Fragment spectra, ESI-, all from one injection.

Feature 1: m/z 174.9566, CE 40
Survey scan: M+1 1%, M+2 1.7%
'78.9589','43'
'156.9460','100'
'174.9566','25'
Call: Likely Medronic acid, O=P(O)(O)CP(=O)(O)O (CH6O6P2, [M-H]-). Likely class: Organic phosphonic acids and derivatives. RT = 606 s.
Structure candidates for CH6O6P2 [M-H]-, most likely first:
  Medronic acid, O=P(O)(O)CP(=O)(O)O: 0.81
  something else: 0.19
Annotated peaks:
  78.9589: O3P- metaphosphate
  156.9460: CH3O5P2- (H2O lost)
  174.9566: CH5O6P2- precursor

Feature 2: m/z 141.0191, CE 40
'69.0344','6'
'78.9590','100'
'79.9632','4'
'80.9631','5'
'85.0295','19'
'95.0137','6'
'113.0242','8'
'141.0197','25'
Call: Ion formula C6H5O4-; adduct and structure open. Much of the strong signal is not assigned to this ion. The spectrum may be mixed. RT = 602 s

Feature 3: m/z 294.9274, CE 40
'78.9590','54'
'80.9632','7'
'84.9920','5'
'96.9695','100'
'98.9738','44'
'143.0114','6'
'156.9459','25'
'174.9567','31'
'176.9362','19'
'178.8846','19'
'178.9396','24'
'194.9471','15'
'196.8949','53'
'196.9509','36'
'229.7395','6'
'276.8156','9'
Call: Reads as inorganic or metal-containing ion. RT = 602 s

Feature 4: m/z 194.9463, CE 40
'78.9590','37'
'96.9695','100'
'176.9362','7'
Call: Reads as inorganic or metal-containing ion. RT = 605 s

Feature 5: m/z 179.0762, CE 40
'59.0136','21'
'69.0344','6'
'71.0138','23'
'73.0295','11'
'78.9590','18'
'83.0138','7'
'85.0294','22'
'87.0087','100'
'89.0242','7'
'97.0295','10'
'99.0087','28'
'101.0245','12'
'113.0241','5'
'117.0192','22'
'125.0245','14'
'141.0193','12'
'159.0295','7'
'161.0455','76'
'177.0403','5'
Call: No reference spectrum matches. No formula scored well. The spectrum may be mixed. RT = 604 s

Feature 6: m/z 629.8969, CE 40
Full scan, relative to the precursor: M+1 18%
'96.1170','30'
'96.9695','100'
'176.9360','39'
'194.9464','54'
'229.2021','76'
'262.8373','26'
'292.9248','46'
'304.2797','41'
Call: Reads as inorganic or metal-containing ion. RT = 602 s

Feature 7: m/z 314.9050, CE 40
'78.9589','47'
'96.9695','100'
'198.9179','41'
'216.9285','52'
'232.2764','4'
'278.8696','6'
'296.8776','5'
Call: Reads as inorganic or metal-containing ion. RT = 602 s

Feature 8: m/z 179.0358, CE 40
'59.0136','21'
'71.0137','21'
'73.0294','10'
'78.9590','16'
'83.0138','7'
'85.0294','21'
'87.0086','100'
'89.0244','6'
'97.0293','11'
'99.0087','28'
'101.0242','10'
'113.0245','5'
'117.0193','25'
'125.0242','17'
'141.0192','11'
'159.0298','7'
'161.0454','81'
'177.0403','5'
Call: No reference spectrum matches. No formula scored well. The spectrum may be mixed. RT = 603 s

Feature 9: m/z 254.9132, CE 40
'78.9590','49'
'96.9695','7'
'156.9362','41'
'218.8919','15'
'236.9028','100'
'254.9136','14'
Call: Reads as inorganic or metal-containing ion. RT = 606 s

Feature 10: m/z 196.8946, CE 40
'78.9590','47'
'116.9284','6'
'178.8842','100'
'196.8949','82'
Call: Reads as inorganic or metal-containing ion. RT = 605 s

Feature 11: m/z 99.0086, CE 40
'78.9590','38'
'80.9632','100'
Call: Best ion formula, uncertain: C4H3O3-. Another ion of the same compound would help confirm this. Much of the strong signal is not assigned to this ion. The spectrum may be mixed. RT = 602 s

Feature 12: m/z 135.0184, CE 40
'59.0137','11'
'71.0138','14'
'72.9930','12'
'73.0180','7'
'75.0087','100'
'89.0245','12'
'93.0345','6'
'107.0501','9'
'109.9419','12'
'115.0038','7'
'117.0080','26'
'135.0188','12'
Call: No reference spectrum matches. No formula scored well. The spectrum may be mixed. RT = 606 s

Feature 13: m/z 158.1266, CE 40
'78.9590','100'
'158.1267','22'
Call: Best ion formula, uncertain: C9H17O2-. The selected precursor is its M+1 isotope peak. RT = 605 s

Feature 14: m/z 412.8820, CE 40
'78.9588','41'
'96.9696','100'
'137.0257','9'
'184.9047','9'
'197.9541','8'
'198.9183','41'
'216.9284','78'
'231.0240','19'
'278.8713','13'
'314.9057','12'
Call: Reads as inorganic or metal-containing ion. RT = 604 s

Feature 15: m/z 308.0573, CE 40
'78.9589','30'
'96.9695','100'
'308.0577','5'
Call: Best ion formula, uncertain: C7H19NO8PS-. RT = 605 s.
Annotated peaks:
  78.9589: O3P-
  96.9695: H2O4P-
  308.0577: C7H19NO8PS- precursor

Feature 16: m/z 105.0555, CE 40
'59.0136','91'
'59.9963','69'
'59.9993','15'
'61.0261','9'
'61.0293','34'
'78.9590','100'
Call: Best ion formula, uncertain: C4H9O3-. Another ion of the same compound would help confirm this. Much of the strong signal is not assigned to this ion. RT = 602 s

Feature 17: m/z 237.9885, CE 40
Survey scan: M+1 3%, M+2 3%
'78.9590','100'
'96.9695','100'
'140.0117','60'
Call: Reads as inorganic or metal-containing ion. RT = 603 s

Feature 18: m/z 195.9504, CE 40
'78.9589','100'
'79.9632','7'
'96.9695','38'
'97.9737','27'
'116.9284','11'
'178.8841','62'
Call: Reads as inorganic or metal-containing ion. RT = 602 s

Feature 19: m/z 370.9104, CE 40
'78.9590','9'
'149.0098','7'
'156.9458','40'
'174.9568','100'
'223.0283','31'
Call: Reads as inorganic or metal-containing ion. RT = 603 s

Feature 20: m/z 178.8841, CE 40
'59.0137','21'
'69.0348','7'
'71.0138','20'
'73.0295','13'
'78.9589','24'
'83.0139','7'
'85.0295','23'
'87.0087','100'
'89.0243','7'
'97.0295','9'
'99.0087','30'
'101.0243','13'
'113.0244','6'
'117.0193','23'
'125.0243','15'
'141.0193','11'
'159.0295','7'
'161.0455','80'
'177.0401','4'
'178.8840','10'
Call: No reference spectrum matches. No formula scored well. The spectrum may be mixed. RT = 605 s

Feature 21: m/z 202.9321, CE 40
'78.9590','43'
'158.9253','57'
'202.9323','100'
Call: Reads as inorganic or metal-containing ion. RT = 605 s

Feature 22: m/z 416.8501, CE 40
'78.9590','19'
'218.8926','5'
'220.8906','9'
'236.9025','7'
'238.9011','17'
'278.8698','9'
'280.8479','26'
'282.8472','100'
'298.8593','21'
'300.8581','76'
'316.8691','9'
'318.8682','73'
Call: Reads as inorganic or metal-containing ion. RT = 605 s

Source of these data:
Mass spectrometer: Thermo Q Exactive HF-X Orbitrap
Sample: method: data-dependent MS/MS, negative mode; run type: pooled QC; chromatography: HILIC; SeQuant ZIC- pHILIC (150 x 2.1mm,5um); material: Brain
Title: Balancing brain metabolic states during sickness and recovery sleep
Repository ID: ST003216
